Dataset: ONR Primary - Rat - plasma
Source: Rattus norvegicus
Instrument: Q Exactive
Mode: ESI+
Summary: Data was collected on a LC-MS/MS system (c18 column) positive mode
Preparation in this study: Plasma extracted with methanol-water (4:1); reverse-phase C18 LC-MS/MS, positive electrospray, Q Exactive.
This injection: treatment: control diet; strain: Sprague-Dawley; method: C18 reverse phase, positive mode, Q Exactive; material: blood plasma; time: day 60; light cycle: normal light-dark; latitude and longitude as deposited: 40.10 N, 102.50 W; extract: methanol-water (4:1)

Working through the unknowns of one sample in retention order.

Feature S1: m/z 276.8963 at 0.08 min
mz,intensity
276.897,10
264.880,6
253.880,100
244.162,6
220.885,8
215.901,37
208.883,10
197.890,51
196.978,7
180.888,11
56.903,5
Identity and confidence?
Likely inorganic or metal-containing ion.

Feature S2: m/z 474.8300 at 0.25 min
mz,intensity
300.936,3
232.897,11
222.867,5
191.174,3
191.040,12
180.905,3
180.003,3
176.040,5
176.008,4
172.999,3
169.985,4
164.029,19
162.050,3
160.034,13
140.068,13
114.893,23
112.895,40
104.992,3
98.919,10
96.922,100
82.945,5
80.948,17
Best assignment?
Likely inorganic or metal-containing ion.

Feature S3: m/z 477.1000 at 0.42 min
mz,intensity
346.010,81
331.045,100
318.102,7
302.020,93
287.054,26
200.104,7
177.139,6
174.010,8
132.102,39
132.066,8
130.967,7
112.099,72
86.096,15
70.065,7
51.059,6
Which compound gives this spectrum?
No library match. Ranked ion formulas (unconfirmed): C18H25N2O9S2+ (score 0.10, explains 97%).

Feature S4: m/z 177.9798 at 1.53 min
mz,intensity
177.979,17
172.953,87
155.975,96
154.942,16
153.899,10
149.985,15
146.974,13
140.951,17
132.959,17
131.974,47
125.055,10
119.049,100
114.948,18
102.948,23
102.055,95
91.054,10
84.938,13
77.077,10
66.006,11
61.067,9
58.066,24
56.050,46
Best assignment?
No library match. No formula scored well. Mass differences fit CO to 149.985, CH3NO to 132.959, CH2O2 to 131.974, C2H5NO2 to 102.948.

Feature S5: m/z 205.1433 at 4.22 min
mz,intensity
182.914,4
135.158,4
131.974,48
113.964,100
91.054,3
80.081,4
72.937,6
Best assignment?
Likely inorganic or metal-containing ion.

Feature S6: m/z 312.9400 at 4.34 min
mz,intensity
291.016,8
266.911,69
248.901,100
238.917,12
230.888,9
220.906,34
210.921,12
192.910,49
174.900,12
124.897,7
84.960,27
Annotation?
Likely inorganic or metal-containing ion.

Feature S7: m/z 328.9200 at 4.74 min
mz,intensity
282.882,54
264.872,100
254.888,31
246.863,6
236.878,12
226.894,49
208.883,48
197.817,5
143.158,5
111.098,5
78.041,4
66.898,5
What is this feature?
Likely inorganic or metal-containing ion.

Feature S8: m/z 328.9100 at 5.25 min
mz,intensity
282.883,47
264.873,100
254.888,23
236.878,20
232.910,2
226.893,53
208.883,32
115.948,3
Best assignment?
Likely inorganic or metal-containing ion.

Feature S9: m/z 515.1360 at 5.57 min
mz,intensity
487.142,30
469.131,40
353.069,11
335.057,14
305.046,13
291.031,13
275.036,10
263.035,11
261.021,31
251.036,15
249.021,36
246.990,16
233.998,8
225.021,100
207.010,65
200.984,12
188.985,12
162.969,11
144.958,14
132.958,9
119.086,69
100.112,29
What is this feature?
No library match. Ranked ion formulas (unconfirmed): C18H31N2O11S2+ (score 0.62, explains 96%). The first would be C18H30N2O11S2 as [M+H]+. If C18H31N2O11S2+: assigned ions: 487.142 C17H31N2O10S2+, 469.131 C17H29N2O9S2+, 305.046 C7H17N2O7S2+, 291.031 C6H15N2O7S2+, 263.035 C4H11N2O11+, 251.036 C3H11N2O11+, 246.990 C8H7O7S+, 200.984 C7H5O5S+, 188.985 C6H5O5S+, 162.969 C4H3O5S+, 144.958 C4HO4S+, 119.086 C9H11+, 100.112 C6H14N+. Mass differences fit CO to 487.142, CH2O2 to 469.131.

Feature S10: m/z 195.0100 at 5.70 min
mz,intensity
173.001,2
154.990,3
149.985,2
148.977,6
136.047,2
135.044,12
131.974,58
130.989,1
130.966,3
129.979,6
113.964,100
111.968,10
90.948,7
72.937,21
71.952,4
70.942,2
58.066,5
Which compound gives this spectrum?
Likely inorganic or metal-containing ion.

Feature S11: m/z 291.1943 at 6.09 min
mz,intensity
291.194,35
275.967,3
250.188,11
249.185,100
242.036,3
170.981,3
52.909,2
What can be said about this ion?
Ion formula probably C18H27O3+. A better scan would help confirm this.
Fragment ions: 291.194 = C18H27O3+ precursor; 249.185 = C16H25O2+

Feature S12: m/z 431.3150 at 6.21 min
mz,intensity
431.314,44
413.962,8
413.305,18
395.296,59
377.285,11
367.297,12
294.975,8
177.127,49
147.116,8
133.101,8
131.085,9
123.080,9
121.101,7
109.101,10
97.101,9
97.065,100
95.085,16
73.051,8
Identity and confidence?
[M+H]+ of C27H42O4, probably CC(CCCC(C)C1CCC2C3C(O)CC4=CC(=O)CCC4(C)C3CCC12C)C(=O)O.
Chance of each structure for C27H42O4 [M+H]+: CC(CCCC(C)C1CCC2C3C(O)CC4=CC(=O)CCC4(C)C3CCC12C)C(=O)O, p=0.89; something else, p=0.11
Fragment ions: 431.314 = C27H43O4+ precursor; 413.305 = C27H41O3+; 377.285 = C27H37O+; 177.127 = C12H17O+; 147.116 = C11H15+; 133.101 = C10H13+; 131.085 = C10H11+; 123.080 = C8H11O+; 121.101 = C9H13+; 109.101 = C8H13+; 97.101 = C7H13+; 97.065 = C6H9O+; 95.085 = C7H11+

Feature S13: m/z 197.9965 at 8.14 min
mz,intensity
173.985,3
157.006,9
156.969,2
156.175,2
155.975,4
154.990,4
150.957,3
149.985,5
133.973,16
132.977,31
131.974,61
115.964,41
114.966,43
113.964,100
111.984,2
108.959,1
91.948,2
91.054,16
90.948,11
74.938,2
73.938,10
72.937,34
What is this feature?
Likely inorganic or metal-containing ion.

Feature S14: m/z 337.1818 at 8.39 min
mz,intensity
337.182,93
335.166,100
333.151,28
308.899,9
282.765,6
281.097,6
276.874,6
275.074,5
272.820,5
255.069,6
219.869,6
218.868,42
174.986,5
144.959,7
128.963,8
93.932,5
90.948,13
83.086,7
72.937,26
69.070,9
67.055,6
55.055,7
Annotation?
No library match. No formula scored well.

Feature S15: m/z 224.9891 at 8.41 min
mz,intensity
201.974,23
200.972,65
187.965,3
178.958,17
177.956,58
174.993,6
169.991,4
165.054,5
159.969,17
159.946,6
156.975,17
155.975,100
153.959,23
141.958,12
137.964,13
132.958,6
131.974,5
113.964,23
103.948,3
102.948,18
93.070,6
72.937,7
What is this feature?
Likely inorganic or metal-containing ion.

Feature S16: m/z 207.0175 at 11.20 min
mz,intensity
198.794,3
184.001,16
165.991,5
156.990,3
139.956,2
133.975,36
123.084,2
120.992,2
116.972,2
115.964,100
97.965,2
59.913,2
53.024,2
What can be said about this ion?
Likely inorganic or metal-containing ion.

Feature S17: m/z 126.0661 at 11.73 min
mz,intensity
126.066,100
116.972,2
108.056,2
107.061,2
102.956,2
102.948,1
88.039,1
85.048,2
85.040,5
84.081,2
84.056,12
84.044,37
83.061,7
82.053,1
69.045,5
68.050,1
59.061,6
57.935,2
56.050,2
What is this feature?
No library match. Ranked ion formulas (unconfirmed): C5H8N3O+ (score 0.88, explains 69%). If C5H8N3O+: peaks explained: 108.056 C5H6N3+, 85.040 C3H5N2O+, 84.056 C3H6N3+, 84.044 C4H6NO+, 83.061 C4H7N2+, 69.045 C3H5N2+, 59.061 C2H7N2+, 56.050 C3H6N+. Mass differences fit C2H2O to 84.056, HNCO to 83.061.

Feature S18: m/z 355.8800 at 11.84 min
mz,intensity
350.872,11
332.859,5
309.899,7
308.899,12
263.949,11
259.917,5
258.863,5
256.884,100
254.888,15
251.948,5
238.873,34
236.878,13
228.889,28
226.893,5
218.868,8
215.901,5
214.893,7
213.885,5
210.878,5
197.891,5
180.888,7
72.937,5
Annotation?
Likely inorganic or metal-containing ion.
